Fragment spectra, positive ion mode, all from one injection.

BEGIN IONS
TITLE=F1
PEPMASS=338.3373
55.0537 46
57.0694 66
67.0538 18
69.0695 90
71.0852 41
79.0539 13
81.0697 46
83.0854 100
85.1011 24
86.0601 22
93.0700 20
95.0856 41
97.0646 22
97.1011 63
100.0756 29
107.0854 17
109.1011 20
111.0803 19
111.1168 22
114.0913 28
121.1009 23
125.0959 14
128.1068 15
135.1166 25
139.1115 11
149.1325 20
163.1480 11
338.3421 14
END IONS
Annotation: Tentatively the lipid FA 22:1 amide (C22H43NO, [M+H]+). Estimated probability 0.51. It comes off at 662 s.
Assigned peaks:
  55.0537 C4H7+
  57.0694 C4H9+
  67.0538 C5H7+
  69.0695 C5H9+
  71.0852 C5H11+
  79.0539 C6H7+
  81.0697 C6H9+
  83.0854 C6H11+
  85.1011 C6H13+
  86.0601 C4H8NO+
  93.0700 C7H9+
  95.0856 C7H11+
  97.0646 C6H9O+
  97.1011 C7H13+
  100.0756 C5H10NO+
  107.0854 C8H11+
  109.1011 C8H13+
  111.0803 C7H11O+
  111.1168 C8H15+
  114.0913 C6H12NO+
  121.1009 C9H13+
  125.0959 C8H13O+
  128.1068 C7H14NO+
  135.1166 C10H15+
  139.1115 C9H15O+
  149.1325 C11H17+
  163.1480 C12H19+
  338.3421 C22H44NO+ precursor

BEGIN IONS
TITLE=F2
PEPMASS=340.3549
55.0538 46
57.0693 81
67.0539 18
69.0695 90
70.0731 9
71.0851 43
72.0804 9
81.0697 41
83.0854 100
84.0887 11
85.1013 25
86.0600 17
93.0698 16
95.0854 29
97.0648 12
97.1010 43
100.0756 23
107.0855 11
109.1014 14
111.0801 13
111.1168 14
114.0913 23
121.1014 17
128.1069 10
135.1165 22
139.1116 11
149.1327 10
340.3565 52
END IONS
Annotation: Ion formula probably C22H46NO+. Estimated probability 0.69. It comes off at 689 s.
Assigned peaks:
  55.0538 C4H7+
  57.0693 C4H9+
  67.0539 C5H7+
  69.0695 C5H9+
  71.0851 C5H11+
  72.0804 C4H10N+
  81.0697 C6H9+
  83.0854 C6H11+
  85.1013 C6H13+
  86.0600 C4H8NO+
  93.0698 C7H9+
  95.0854 C7H11+
  97.0648 C6H9O+
  97.1010 C7H13+
  100.0756 C5H10NO+
  107.0855 C8H11+
  109.1014 C8H13+
  111.0801 C7H11O+
  111.1168 C8H15+
  114.0913 C6H12NO+
  121.1014 C9H13+
  128.1069 C7H14NO+
  135.1165 C10H15+
  139.1116 C9H15O+
  149.1327 C11H17+
  340.3565 C22H46NO+ precursor
Chance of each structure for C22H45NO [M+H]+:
  Docosanamide, CCCCCCCCCCCCCCCCCCCCCC(N)=O, p=0.15
  not listed, p=0.85

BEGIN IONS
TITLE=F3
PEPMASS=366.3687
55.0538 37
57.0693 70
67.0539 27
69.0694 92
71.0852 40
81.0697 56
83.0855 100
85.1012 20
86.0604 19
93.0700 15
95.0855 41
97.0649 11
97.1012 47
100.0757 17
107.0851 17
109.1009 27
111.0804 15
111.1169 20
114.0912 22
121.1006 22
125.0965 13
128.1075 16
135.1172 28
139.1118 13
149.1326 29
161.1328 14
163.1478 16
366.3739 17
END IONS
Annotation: Ion C24H48NO+, likely [M+H]+ of C24H47NO; structure open. Class: Fatty Acyls. Estimated probability 0.95. It comes off at 688 s.
Assigned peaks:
  55.0538 C4H7+
  57.0693 C4H9+
  67.0539 C5H7+
  69.0694 C5H9+
  71.0852 C5H11+
  81.0697 C6H9+
  83.0855 C6H11+
  85.1012 C6H13+
  86.0604 C4H8NO+
  93.0700 C7H9+
  95.0855 C7H11+
  97.0649 C6H9O+
  97.1012 C7H13+
  100.0757 C5H10NO+
  107.0851 C8H11+
  109.1009 C8H13+
  111.0804 C7H11O+
  111.1169 C8H15+
  114.0912 C6H12NO+
  121.1006 C9H13+
  125.0965 C8H13O+
  128.1075 C7H14NO+
  135.1172 C10H15+
  139.1118 C9H15O+
  149.1326 C11H17+
  161.1328 C12H17+
  163.1478 C12H19+
  366.3739 C24H48NO+ precursor

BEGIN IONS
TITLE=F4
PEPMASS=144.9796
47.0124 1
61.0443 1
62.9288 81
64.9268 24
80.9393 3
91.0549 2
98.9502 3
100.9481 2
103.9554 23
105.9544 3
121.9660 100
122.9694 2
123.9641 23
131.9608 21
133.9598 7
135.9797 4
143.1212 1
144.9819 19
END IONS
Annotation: Reads as inorganic or metal-containing ion. Estimated probability 0.80. It comes off at 719 s.

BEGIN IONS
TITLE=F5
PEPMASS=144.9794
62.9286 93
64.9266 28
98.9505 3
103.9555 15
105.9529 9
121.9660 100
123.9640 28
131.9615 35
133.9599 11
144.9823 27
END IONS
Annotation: Reads as inorganic or metal-containing ion. Estimated probability 0.80. It comes off at 727 s.

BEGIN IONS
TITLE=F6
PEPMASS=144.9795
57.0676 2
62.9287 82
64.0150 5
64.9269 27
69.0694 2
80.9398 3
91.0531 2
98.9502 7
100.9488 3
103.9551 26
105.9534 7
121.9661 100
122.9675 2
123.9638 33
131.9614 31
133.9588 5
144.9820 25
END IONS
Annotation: Reads as inorganic or metal-containing ion. Estimated probability 0.80. It comes off at 716 s.

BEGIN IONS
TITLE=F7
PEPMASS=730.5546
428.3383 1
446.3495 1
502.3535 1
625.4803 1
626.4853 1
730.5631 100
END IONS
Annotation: Ion formula probably C44H76NO7+. It comes off at 626 s.
Assigned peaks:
  428.3383 C24H46NO5+
  446.3495 C24H48NO6+
  502.3535 C30H48NO5+
  625.4803 C40H65O5+
  730.5631 C44H76NO7+ precursor

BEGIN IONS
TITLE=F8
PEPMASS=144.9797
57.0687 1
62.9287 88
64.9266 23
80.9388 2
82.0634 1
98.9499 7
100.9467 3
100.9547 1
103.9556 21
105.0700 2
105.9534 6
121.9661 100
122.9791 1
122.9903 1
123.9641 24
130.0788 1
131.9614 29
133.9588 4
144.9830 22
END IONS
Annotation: Reads as inorganic or metal-containing ion. Estimated probability 0.80. It comes off at 723 s.

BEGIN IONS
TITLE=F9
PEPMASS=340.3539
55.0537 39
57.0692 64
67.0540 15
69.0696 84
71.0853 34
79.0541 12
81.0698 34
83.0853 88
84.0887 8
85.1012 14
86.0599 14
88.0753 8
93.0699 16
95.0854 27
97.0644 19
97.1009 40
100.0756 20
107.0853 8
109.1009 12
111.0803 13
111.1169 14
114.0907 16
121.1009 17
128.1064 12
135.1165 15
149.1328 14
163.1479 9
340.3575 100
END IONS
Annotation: Ion formula probably C22H46NO+. Estimated probability 0.69. It comes off at 687 s.
Assigned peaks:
  55.0537 C4H7+
  57.0692 C4H9+
  67.0540 C5H7+
  69.0696 C5H9+
  71.0853 C5H11+
  79.0541 C6H7+
  81.0698 C6H9+
  83.0853 C6H11+
  85.1012 C6H13+
  86.0599 C4H8NO+
  88.0753 C4H10NO+
  93.0699 C7H9+
  95.0854 C7H11+
  97.0644 C6H9O+
  97.1009 C7H13+
  100.0756 C5H10NO+
  107.0853 C8H11+
  109.1009 C8H13+
  111.0803 C7H11O+
  111.1169 C8H15+
  114.0907 C6H12NO+
  121.1009 C9H13+
  128.1064 C7H14NO+
  135.1165 C10H15+
  149.1328 C11H17+
  163.1479 C12H19+
  340.3575 C22H46NO+ precursor
Chance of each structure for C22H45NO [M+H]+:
  Docosanamide, CCCCCCCCCCCCCCCCCCCCCC(N)=O, p=0.15
  not listed, p=0.85

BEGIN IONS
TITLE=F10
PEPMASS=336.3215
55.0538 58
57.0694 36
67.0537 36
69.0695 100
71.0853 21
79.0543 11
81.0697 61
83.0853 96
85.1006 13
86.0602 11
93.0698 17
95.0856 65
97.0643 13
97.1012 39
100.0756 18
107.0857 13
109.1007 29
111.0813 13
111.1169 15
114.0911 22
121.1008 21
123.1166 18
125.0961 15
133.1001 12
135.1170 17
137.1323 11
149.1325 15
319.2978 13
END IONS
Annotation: Tentatively the lipid FA 22:2 amide (C22H41NO, [M+H]+). Estimated probability 0.90. It comes off at 649 s.
Assigned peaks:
  55.0538 C4H7+
  57.0694 C4H9+
  67.0537 C5H7+
  69.0695 C5H9+
  71.0853 C5H11+
  79.0543 C6H7+
  81.0697 C6H9+
  83.0853 C6H11+
  85.1006 C6H13+
  86.0602 C4H8NO+
  93.0698 C7H9+
  95.0856 C7H11+
  97.0643 C6H9O+
  97.1012 C7H13+
  100.0756 C5H10NO+
  107.0857 C8H11+
  109.1007 C8H13+
  111.0813 C7H11O+
  111.1169 C8H15+
  114.0911 C6H12NO+
  121.1008 C9H13+
  123.1166 C9H15+
  125.0961 C8H13O+
  133.1001 C10H13+
  135.1170 C10H15+
  137.1323 C10H17+
  149.1325 C11H17+
  319.2978 C22H39O+ (NH3 lost)

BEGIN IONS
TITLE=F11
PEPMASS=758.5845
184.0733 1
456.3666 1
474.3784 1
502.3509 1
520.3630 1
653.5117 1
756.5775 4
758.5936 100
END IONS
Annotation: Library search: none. Tentative formulas, best first: C46H80NO7+ (score 0.51, explains 100%). Top candidate: [M+H]+ of C46H79NO7. Under C46H80NO7+: main product ions: 653.5117 C42H69O5+, 520.3630 C30H50NO6+, 502.3509 C30H48NO5+, 474.3784 C26H52NO6+, 456.3666 C26H50NO5+. It comes off at 644 s.

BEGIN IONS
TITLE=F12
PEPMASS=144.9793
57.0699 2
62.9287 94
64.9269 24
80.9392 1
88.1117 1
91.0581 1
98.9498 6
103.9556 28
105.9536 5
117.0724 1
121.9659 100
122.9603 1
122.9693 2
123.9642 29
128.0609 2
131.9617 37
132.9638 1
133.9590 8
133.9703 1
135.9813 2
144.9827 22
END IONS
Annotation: Reads as inorganic or metal-containing ion. Estimated probability 0.80. It comes off at 721 s.

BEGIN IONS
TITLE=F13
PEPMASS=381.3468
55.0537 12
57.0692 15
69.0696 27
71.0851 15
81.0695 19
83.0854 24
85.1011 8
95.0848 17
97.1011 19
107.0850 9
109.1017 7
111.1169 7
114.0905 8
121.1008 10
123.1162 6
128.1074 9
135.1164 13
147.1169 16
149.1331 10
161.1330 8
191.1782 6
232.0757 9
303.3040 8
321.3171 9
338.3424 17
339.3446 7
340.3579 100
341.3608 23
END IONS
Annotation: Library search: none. No confident formula. Mass differences fit HNCO to 338.3424. Low-mass fragments fit 161.1330 C12H17+, 149.1331 C11H17+, 147.1169 C11H15+, 135.1164 C10H15+, 128.1074 C7H14NO+, 123.1162 C9H15+, 121.1008 C9H13+, 111.1169 C8H15+, 109.1017 C8H13+, 107.0850 C8H11+, 97.1011 C7H13+, 95.0848 C7H11+, 85.1011 C6H13+, 83.0854 C6H11+, 81.0695 C6H9+, 71.0851 C5H11+, 69.0696 C5H9+, 57.0692 C4H9+, 55.0537 C4H7+. It comes off at 695 s.

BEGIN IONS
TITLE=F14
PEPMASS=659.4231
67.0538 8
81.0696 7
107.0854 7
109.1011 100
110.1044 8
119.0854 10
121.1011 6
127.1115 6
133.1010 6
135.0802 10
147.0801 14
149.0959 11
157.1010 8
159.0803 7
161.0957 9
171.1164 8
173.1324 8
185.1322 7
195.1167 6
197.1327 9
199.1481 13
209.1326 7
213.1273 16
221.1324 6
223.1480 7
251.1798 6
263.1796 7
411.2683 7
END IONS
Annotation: [M+H]+ of C42H58O6, probably Fucoxanthin, CC(=O)OC1CC(C)(C)C(=C=CC(C)=CC=CC(C)=CC=CC=C(C)C=CC=C(C)C(=O)CC23OC2(C)CC(O)CC3(C)C)C(C)(O)C1. Class: Prenol lipids. Estimated probability 0.86. It comes off at 620 s.
Assigned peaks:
  67.0538 C5H7+
  81.0696 C6H9+
  107.0854 C8H11+
  109.1011 C8H13+
  119.0854 C9H11+
  121.1011 C9H13+
  127.1115 C8H15O+
  133.1010 C10H13+
  135.0802 C9H11O+
  147.0801 C10H11O+
  149.0959 C10H13O+
  157.1010 C12H13+
  159.0803 C11H11O+
  161.0957 C11H13O+
  171.1164 C13H15+
  173.1324 C13H17+
  185.1322 C14H17+
  195.1167 C15H15+
  197.1327 C15H17+
  199.1481 C15H19+
  209.1326 C16H17+
  213.1273 C15H17O+
  221.1324 C17H17+
  223.1480 C17H19+
  251.1798 C19H23+
  263.1796 C20H23+
  411.2683 C30H35O+
Chance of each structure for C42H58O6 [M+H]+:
  Fucoxanthin, CC(=O)OC1CC(C)(C)C(=C=CC(C)=CC=CC(C)=CC=CC=C(C)C=CC=C(C)C(=O)CC23OC2(C)CC(O)CC3(C)C)C(C)(O)C1, p=0.86
  not listed, p=0.14

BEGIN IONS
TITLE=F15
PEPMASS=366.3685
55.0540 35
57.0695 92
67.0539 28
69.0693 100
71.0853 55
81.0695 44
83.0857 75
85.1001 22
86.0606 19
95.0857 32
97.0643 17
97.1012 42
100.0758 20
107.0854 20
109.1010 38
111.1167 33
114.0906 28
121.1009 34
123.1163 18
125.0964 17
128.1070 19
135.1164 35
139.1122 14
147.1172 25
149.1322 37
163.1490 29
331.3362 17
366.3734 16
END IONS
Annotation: Tentatively the lipid FA 24:1 amide (C24H47NO, [M+H]+). Estimated probability 0.55. It comes off at 691 s.
Assigned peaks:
  55.0540 C4H7+
  57.0695 C4H9+
  67.0539 C5H7+
  69.0693 C5H9+
  71.0853 C5H11+
  81.0695 C6H9+
  83.0857 C6H11+
  85.1001 C6H13+
  86.0606 C4H8NO+
  95.0857 C7H11+
  97.0643 C6H9O+
  97.1012 C7H13+
  100.0758 C5H10NO+
  107.0854 C8H11+
  109.1010 C8H13+
  111.1167 C8H15+
  114.0906 C6H12NO+
  121.1009 C9H13+
  123.1163 C9H15+
  125.0964 C8H13O+
  128.1070 C7H14NO+
  135.1164 C10H15+
  139.1122 C9H15O+
  147.1172 C11H15+
  149.1322 C11H17+
  163.1490 C12H19+
  331.3362 C24H43+ (H2O + NH3 lost)
  366.3734 C24H48NO+ precursor

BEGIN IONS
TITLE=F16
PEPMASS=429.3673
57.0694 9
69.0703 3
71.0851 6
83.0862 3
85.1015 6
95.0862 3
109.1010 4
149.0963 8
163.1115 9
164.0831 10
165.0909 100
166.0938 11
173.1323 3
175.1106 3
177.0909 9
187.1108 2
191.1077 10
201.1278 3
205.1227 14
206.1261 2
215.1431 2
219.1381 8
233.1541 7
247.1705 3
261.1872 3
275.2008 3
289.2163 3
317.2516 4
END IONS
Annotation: Ion C29H49O2+, likely [M+H]+ of C29H48O2; structure open. Class: Prenol lipids. Estimated probability 0.73. It comes off at 720 s.
Assigned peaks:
  57.0694 C4H9+
  71.0851 C5H11+
  85.1015 C6H13+
  149.0963 C10H13O+
  163.1115 C11H15O+
  164.0831 C10H12O2+•
  165.0909 C10H13O2+
  177.0909 C11H13O2+
  205.1227 C13H17O2+
  219.1381 C14H19O2+
  233.1541 C15H21O2+
Chance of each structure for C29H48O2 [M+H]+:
  C=C(C)CCCC(C)CCCC(C)CCCC1(C)CCc2c(C)c(O)c(C)c(C)c2O1, p=0.30
  C=C(C)C(CCC(C)CCCC(C)C)CCC1(C)CCc2c(C)c(O)c(C)c(C)c2O1, p=0.03
  not listed, p=0.67

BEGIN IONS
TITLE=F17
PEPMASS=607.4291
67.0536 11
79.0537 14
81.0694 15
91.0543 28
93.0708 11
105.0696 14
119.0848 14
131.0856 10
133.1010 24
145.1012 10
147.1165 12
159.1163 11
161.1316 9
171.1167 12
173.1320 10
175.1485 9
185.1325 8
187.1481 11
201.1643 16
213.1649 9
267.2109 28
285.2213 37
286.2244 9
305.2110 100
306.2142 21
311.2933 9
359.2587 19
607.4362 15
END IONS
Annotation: Ion formula probably C39H59O5+. It comes off at 657 s.
Assigned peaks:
  67.0536 C5H7+
  79.0537 C6H7+
  81.0694 C6H9+
  91.0543 C7H7+
  105.0696 C8H9+
  119.0848 C9H11+
  131.0856 C10H11+
  133.1010 C10H13+
  145.1012 C11H13+
  147.1165 C11H15+
  159.1163 C12H15+
  161.1316 C12H17+
  171.1167 C13H15+
  173.1320 C13H17+
  175.1485 C13H19+
  185.1325 C14H17+
  187.1481 C14H19+
  201.1643 C15H21+
  267.2109 C20H27+
  285.2213 C20H29O+
  305.2110 C19H29O3+
  311.2933 C20H39O2+
  359.2587 C23H35O3+
  607.4362 C39H59O5+ precursor

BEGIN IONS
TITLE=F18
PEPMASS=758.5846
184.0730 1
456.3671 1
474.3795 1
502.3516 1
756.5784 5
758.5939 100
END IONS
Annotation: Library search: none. Tentative formulas, best first: C46H80NO7+ (score 0.42, explains 100%). It comes off at 641 s.

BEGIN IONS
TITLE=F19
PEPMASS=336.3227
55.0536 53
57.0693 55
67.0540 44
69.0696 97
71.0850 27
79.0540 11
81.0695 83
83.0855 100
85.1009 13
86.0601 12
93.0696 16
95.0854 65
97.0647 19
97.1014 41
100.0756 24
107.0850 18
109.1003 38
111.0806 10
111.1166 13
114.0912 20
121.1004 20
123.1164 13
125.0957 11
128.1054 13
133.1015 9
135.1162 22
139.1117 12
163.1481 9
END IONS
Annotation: Tentatively the lipid FA 22:2 amide (C22H41NO, [M+H]+). Estimated probability 0.90. It comes off at 653 s.
Assigned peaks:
  55.0536 C4H7+
  57.0693 C4H9+
  67.0540 C5H7+
  69.0696 C5H9+
  71.0850 C5H11+
  79.0540 C6H7+
  81.0695 C6H9+
  83.0855 C6H11+
  85.1009 C6H13+
  86.0601 C4H8NO+
  93.0696 C7H9+
  95.0854 C7H11+
  97.0647 C6H9O+
  97.1014 C7H13+
  100.0756 C5H10NO+
  107.0850 C8H11+
  109.1003 C8H13+
  111.0806 C7H11O+
  111.1166 C8H15+
  114.0912 C6H12NO+
  121.1004 C9H13+
  123.1164 C9H15+
  125.0957 C8H13O+
  133.1015 C10H13+
  135.1162 C10H15+
  139.1117 C9H15O+
  163.1481 C12H19+

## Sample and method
Species: Taonia atomaria
MS platform: LCMS q-Tof
Preparation in this study: Fronds dipped 5 s in methanol; UHPLC (Kinetex phenylhexyl) with Bruker QToF Impact II, positive ESI; XCMS processing.
Run details: material: algal surface extract; extract: methanol, 5 s dip
Dataset: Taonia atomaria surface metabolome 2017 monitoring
Keywords: Seaweed, Taonia atomaria, Surface metabolome, Epibiosis, LCMS
MassIVE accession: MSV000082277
